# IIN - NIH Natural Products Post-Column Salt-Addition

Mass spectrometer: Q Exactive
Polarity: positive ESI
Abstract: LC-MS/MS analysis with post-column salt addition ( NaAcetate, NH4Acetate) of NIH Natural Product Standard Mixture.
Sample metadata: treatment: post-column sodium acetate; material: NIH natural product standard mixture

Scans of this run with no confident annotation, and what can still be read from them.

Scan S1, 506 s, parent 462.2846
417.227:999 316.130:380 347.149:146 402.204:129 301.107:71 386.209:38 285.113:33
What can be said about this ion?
Likely formula C26H36O6 ([M+NH4]+, ion C26H40NO6+).
Annotated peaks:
- 316.130 C18H20O5+•
- 347.149 C19H23O6+
- 402.204 C23H30O6+•
- 417.227 C24H33O6+ (loss of C2H7N)

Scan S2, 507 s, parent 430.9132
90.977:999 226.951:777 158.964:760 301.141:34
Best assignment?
Likely salt cluster ion: C6H6O12Na7+.

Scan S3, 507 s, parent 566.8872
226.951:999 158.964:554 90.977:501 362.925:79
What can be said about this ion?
Likely inorganic or metal-containing ion.

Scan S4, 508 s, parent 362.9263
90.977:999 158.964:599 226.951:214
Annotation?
Likely inorganic or metal-containing ion.

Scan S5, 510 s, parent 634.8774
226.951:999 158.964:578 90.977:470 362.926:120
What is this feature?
Likely inorganic or metal-containing ion.

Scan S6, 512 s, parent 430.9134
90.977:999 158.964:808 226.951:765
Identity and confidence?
Likely salt cluster ion: C6H6O12Na7+.

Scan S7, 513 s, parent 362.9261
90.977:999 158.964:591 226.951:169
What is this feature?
Likely salt cluster ion: C5H5O10Na6+.

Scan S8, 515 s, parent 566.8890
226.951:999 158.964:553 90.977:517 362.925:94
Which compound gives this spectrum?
Likely inorganic or metal-containing ion.

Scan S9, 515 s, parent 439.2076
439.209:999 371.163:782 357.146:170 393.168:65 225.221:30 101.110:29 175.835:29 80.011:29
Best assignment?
Best ion formula, uncertain: C24H32NaO6+. Another ion of the same compound would help confirm this.

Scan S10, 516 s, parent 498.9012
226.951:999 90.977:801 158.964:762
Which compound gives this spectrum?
Likely salt cluster ion: C7H3O10F6Na6+.

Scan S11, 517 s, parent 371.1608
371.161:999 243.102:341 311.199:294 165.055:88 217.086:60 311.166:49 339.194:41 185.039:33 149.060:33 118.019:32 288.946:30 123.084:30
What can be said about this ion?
Likely siloxane background ion. This scan alone may not settle the call.

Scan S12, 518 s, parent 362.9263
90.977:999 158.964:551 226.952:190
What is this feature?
Likely salt cluster ion: C5H5O10Na6+.

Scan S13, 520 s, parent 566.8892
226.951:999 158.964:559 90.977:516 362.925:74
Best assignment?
Likely inorganic or metal-containing ion.

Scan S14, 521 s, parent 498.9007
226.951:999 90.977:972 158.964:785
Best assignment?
Likely salt cluster ion: C7H3O10F6Na6+.

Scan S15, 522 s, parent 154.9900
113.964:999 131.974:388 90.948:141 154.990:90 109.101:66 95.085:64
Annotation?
Likely iron adduct ion: FeC4H7N2O+.

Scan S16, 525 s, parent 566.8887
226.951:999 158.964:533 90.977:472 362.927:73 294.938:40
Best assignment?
Likely inorganic or metal-containing ion.
